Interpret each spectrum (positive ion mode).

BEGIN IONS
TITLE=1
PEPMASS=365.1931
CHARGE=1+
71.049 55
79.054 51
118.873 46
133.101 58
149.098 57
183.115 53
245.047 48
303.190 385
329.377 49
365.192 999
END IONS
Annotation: Small ions: 133.101 C10H13+, 79.054 C6H7+, 71.049 C4H7O+. Retention 284 s.

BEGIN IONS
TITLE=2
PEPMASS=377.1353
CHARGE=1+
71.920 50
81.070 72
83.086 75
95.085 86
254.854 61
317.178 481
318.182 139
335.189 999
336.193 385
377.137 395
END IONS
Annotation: Composition C21H22NaO5+; not identified further. This scan alone may not settle the call. Much of the strong signal is not assigned to this ion. Retention 284 s.

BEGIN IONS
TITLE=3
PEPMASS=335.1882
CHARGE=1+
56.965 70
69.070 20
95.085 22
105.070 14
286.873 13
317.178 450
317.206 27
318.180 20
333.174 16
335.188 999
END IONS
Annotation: Ion formula probably C19H28ClN2O+. This scan alone may not settle the call. Confidence 0.82. Retention 285 s.
Peak assignments: 69.070 = C5H9+ | 95.085 = C7H11+ | 317.178 = C19H26ClN2+ (H2O lost) | 335.188 = C19H28ClN2O+ (precursor)

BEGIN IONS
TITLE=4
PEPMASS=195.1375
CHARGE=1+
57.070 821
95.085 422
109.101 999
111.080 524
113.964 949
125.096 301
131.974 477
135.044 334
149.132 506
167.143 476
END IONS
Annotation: Ion C12H19O2+, likely [M+H]+ of C12H18O2; structure open. Confidence 0.73. Retention 287 s.
Peak assignments: 57.070 = C4H9+ | 95.085 = C7H11+ | 109.101 = C8H13+ (C4H6O2 lost) | 111.080 = C7H11O+ (C5H8O lost) | 125.096 = C8H13O+ (C4H6O lost) | 149.132 = C11H17+ (CH2O2 lost) | 167.143 = C11H19O+ (CO lost)

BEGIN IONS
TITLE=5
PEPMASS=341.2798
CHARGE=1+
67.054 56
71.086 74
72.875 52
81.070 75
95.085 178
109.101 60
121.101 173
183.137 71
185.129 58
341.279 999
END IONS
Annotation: Ion formula probably C19H37N2O3+. Confidence 0.63. Retention 287 s.
Peak assignments: 67.054 = C5H7+ | 71.086 = C5H11+ | 81.070 = C6H9+ | 95.085 = C7H11+ | 109.101 = C8H13+ | 121.101 = C9H13+ | 183.137 = C11H19O2+ | 185.129 = C9H17N2O2+ | 341.279 = C19H37N2O3+ (precursor)

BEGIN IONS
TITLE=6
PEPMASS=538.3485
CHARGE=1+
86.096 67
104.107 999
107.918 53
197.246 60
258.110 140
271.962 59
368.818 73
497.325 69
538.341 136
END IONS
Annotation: Probably LPC 18:1;O, C26H52NO8P, as [M+H]+. Confidence 0.70. Retention 288 s.
Peak assignments: 86.096 = C5H12N+ | 104.107 = C5H14NO+ | 258.110 = C8H21NO6P+ | 497.325 = C24H50O8P+ (C2H3N lost)

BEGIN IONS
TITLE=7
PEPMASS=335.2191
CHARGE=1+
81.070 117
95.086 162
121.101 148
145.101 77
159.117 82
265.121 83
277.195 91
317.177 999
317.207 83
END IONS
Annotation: Small ions: 121.101 C9H13+, 95.086 C7H11+, 81.070 C6H9+. Retention 288 s.

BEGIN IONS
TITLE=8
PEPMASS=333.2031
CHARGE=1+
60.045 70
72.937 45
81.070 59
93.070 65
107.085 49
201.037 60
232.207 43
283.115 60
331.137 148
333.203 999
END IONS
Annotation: Ion formula probably C18H30NaO4+. This scan alone may not settle the call. Retention 289 s.

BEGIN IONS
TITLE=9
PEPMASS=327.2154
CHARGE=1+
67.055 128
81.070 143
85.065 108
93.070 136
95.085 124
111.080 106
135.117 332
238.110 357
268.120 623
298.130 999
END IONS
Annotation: Ion formula probably C18H31O5+. This scan alone may not settle the call. Much of the strong signal is not assigned to this ion. Retention 290 s.

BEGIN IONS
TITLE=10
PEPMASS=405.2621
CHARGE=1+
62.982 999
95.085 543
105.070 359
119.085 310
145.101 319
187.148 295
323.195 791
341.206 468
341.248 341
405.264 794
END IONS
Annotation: Ion C24H37O5+, likely [M+H]+ of C24H36O5; structure open. This scan alone may not settle the call. Confidence 0.82. Retention 291 s.
Ranked candidates for C24H36O5 [M+H]+: 6,7-diketolithocholic acid, CC(CCC(=O)O)C1CCC2C3C(=O)C(=O)C4CC(O)CCC4(C)C3CCC12C 4% | CC(CCC(=O)O)C1CCC2C3CCC4CC(O)C(=O)C(=O)C4(C)C3CCC12C 4% | 2beta,3beta-Dihydroxy-6-oxo-5alpha-chol-7-en-24-oic acid, CC(CCC(=O)O)C1CCC2C3=CC(=O)C4CC(O)C(O)CC4(C)C3CCC21C 4% | not listed 88%
Peak assignments: 95.085 = C7H11+ | 105.070 = C8H9+ | 119.085 = C9H11+ | 145.101 = C11H13+ | 187.148 = C14H19+ | 341.248 = C23H33O2+ (CH2O2 + H2O lost) | 405.264 = C24H37O5+ (precursor)

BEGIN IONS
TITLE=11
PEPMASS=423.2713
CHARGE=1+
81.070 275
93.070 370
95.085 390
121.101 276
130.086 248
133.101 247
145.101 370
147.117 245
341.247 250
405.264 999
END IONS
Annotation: Small ions: 147.117 C11H15+, 145.101 C11H13+, 133.101 C10H13+, 130.086 C6H12NO2+, 121.101 C9H13+, 95.085 C7H11+, 93.070 C7H9+, 81.070 C6H9+. Retention 292 s.

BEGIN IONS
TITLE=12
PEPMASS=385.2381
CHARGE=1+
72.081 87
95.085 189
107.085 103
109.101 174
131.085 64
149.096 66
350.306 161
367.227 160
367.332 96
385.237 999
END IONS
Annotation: Ion formula probably C24H33O4+. Confidence 0.73. Retention 293 s.
Peak assignments: 95.085 = C7H11+ | 107.085 = C8H11+ | 109.101 = C8H13+ | 131.085 = C10H11+ | 149.096 = C10H13O+ | 367.227 = C24H31O3+ (H2O lost) | 385.237 = C24H33O4+ (precursor)

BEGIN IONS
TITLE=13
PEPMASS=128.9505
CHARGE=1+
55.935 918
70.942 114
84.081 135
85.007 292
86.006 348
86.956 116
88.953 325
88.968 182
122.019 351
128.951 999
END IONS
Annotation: Likely inorganic or metal-containing ion. Confidence 0.80. Retention 294 s.

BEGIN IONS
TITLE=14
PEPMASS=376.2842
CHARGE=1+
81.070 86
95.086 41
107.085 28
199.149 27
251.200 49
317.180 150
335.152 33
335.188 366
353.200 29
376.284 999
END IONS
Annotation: Composition C23H38NO3+; not identified further. This scan alone may not settle the call. Retention 294 s.

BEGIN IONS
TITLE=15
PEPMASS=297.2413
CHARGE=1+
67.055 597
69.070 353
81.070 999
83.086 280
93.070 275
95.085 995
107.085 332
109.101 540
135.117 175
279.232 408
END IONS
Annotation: Tentatively the lipid FA 18:1;O2 (C18H34O4, [M+H-H2O]+). Confidence 0.54. Retention 296 s.
Peak assignments: 67.055 = C5H7+ | 69.070 = C5H9+ | 81.070 = C6H9+ | 83.086 = C6H11+ | 93.070 = C7H9+ | 95.085 = C7H11+ | 107.085 = C8H11+ | 109.101 = C8H13+ | 135.117 = C10H15+ | 279.232 = C18H31O2+ (H2O lost)

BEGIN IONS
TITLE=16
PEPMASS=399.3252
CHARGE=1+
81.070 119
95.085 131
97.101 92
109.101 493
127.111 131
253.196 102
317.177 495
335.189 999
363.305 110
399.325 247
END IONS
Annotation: Composition C27H43O2+; not identified further. This scan alone may not settle the call. Retention 296 s.

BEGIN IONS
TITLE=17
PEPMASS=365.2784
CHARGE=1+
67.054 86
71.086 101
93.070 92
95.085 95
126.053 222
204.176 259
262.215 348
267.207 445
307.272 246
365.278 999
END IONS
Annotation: [M+Na]+ of C19H38N2O3; a weak lead is Lauramidopropyl betaine, CCCCCCCCCCCC(=O)NCCC[N+](C)(C)CC(=O)[O-] or something close to it. Another ion of the same compound would help confirm this. Confidence 0.61. Retention 297 s.
Peak assignments: 67.054 = C5H7+ | 71.086 = C5H11+ | 93.070 = C7H9+ | 95.085 = C7H11+ | 126.053 = C4H9NNaO2+ | 262.215 = C15H29NNaO+ | 307.272 = C17H36N2NaO+ (C2H2O2 lost) | 365.278 = C19H38N2NaO3+ (precursor)

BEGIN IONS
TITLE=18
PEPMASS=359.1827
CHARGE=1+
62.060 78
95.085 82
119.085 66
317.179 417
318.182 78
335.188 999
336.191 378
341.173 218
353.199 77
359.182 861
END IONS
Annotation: Ion formula probably C19H28NaO5+. Retention 297 s.

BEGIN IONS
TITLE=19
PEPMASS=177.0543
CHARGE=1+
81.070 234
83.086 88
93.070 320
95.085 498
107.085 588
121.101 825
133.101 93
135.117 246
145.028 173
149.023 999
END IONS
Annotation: Composition C10H9O3+; not identified further. Retention 299 s.

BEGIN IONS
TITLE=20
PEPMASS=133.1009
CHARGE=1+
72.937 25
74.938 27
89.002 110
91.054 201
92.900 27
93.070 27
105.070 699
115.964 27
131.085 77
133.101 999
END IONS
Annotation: Ion C10H13+, likely [M+H-H2O]+ of C10H14O; structure open. This scan alone may not settle the call. Confidence 0.80. Retention 302 s.
Peak assignments: 91.054 = C7H7+ (C3H6 lost) | 105.070 = C8H9+ (C2H4 lost) | 133.101 = C10H13+ (precursor)

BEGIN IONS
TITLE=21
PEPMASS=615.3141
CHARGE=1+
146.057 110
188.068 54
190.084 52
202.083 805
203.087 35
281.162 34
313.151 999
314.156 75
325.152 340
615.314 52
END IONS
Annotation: [M+Na]+ of C33H44N4O6, probably Urobilinogen, CCC1=C(C)C(Cc2[nH]c(Cc3[nH]c(CC4NC(=O)C(C)=C4CC)c(C)c3CCC(=O)O)c(CCC(=O)O)c2C)NC1=O. Likely class: Tetrapyrroles and derivatives. Confidence 0.74. Retention 304 s.
Ranked candidates for C33H44N4O6 [M+Na]+: Urobilinogen, CCC1=C(C)C(Cc2[nH]c(Cc3[nH]c(CC4NC(=O)C(C)=C4CC)c(C)c3CCC(=O)O)c(CCC(=O)O)c2C)NC1=O 74% | CCC1=C(C)C(Cc2[nH]c(Cc3[nH]c(CC4NC(=O)C(CC)=C4C)c(C)c3CCC(=O)O)c(CCC(=O)O)c2C)NC1=O 8% | not listed 18%
Peak assignments: 146.057 = C7H9NNaO+ | 188.068 = C9H11NNaO2+ | 190.084 = C9H13NNaO2+ | 202.083 = C10H13NNaO2+ | 615.314 = C33H44N4NaO6+ (precursor)

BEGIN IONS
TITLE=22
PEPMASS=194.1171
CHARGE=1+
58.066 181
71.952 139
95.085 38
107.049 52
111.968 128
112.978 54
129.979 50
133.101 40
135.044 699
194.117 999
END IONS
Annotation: Ion C11H16NO2+, likely [M]+ of C11H16NO2; structure open. Confidence 0.79. Retention 305 s.
Ranked candidates for C11H16NO2 [M]+: (4-carboxyphenyl)methyl-trimethylazanium, C[N+](C)(C)Cc1ccc(C(=O)O)cc1 48% | (3-carboxyphenyl)methyl-trimethylazanium, C[N+](C)(C)Cc1cccc(C(=O)O)c1 3% | not listed 49%
Peak assignments: 58.066 = C3H8N+ | 95.085 = C7H11+ (C4H5NO2 lost) | 107.049 = C7H7O+ (C4H9NO lost) | 133.101 = C10H13+ (CH3NO2 lost) | 135.044 = C8H7O2+ (C3H9N lost) | 194.117 = C11H16NO2+ (precursor)

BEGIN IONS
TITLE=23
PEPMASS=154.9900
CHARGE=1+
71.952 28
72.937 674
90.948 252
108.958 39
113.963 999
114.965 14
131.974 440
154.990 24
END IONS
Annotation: Likely inorganic or metal-containing ion. Confidence 0.80. Retention 305 s.

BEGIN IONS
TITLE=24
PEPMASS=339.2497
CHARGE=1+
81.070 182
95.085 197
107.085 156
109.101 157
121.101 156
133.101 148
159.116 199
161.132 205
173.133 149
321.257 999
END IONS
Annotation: Composition C18H36NaO4+; not identified further. This scan alone may not settle the call. Confidence 0.93. Retention 306 s.
Ranked candidates for C18H36O4 [M+Na]+: 9,10-Dihydroxystearic acid, CCCCCCCCC(O)C(O)CCCCCCCC(=O)O 17% | 10,11-dihydroxy stearic acid, CCCCCCCC(O)C(O)CCCCCCCCC(=O)O 3% | not listed 80%
Peak assignments: 81.070 = C6H9+ | 95.085 = C7H11+ | 107.085 = C8H11+ | 109.101 = C8H13+ | 121.101 = C9H13+ | 133.101 = C10H13+ | 159.116 = C12H15+ | 161.132 = C12H17+ | 173.133 = C13H17+

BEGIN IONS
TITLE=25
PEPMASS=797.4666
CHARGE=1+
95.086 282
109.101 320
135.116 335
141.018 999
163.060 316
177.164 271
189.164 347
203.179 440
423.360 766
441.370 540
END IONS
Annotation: [M+H]+ of C42H68O14; a weak lead is Soyasaponin III, CC1(C)CC(O)C2(C)CCC3(C)C(=CCC4C5(C)CCC(OC6OC(C(=O)O)C(O)C(O)C6OC6OC(CO)C(O)C(O)C6O)C(C)(CO)C5CCC43C)C2C1 or something close to it. Confidence 0.52. Retention 307 s.
Ranked candidates for C42H68O14 [M+H]+: Soyasaponin III, CC1(C)CC(O)C2(C)CCC3(C)C(=CCC4C5(C)CCC(OC6OC(C(=O)O)C(O)C(O)C6OC6OC(CO)C(O)C(O)C6O)C(C)(CO)C5CCC43C)C2C1 29% | not listed 71%
Peak assignments: 95.086 = C7H11+ | 109.101 = C8H13+ | 135.116 = C10H15+ | 141.018 = C6H5O4+ | 163.060 = C6H11O5+ | 177.164 = C13H21+ | 189.164 = C14H21+ | 203.179 = C15H23+ | 423.360 = C30H47O+

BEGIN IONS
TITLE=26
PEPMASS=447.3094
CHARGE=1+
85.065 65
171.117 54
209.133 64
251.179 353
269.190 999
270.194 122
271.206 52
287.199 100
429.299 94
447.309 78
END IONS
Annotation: Ion C27H43O5+, likely [M+H]+ of C27H42O5; structure open. Likely class: Steroids and steroid derivatives. Confidence 0.85. Retention 311 s.
Peak assignments: 85.065 = C5H9O+ | 171.117 = C13H15+ | 209.133 = C16H17+ | 269.190 = C19H25O+ | 271.206 = C19H27O+ | 429.299 = C27H41O4+ (H2O lost) | 447.309 = C27H43O5+ (precursor)

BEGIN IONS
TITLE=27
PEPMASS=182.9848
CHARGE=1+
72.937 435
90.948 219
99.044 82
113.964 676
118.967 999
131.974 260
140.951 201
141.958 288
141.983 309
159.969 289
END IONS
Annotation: Likely inorganic or metal-containing ion. Confidence 0.80. Retention 311 s.

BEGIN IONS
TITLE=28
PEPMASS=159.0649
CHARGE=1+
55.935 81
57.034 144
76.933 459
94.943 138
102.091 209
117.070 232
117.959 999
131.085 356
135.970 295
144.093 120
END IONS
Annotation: Likely inorganic or metal-containing ion. This scan alone may not settle the call. Confidence 0.78. Retention 311 s.

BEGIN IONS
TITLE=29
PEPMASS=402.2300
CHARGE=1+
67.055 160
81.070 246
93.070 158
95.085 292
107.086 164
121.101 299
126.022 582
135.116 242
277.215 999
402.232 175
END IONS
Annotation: Tentatively the lipid FA 18:3;O amide of taurine (C20H35NO5S, [M+H]+). Confidence 0.61. Retention 313 s.
Peak assignments: 67.055 = C5H7+ | 81.070 = C6H9+ | 93.070 = C7H9+ | 95.085 = C7H11+ | 107.086 = C8H11+ | 121.101 = C9H13+ | 126.022 = C2H8NO3S+ | 135.116 = C10H15+ | 277.215 = C18H29O2+ | 402.232 = C20H36NO5S+ (precursor)

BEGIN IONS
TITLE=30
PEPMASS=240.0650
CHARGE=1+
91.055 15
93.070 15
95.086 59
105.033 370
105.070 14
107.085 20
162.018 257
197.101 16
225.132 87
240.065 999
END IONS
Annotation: Ion C14H10NO3+, likely [M+H]+ of C14H9NO3; structure open. Confidence 0.82. Retention 313 s.
Ranked candidates for C14H9NO3 [M+H]+: 6-Benzoyl-2(3H)-benzoxazolone, O=C(c1ccccc1)c1ccc2nc(O)oc2c1 15% | not listed 85%
Peak assignments: 105.033 = C7H5O+ | 240.065 = C14H10NO3+ (precursor)

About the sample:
Organism or sample type: Mus musculus
Mass spectrometer: Q Exactive
Preparation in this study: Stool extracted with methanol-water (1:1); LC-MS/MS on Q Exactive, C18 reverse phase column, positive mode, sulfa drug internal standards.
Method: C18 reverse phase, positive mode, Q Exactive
Time: necropsy
Treatment: MV
Extract: methanol-water (1:1)
Sleep: sleep deprivation
Material: stool
Strain: C57BL/6N
Latitude and longitude as deposited: 42.06 N, 87.67 W
Study: ONR Primary - Stool
Keywords: sleep, GNPS, ONR, Stool, Metabolomics
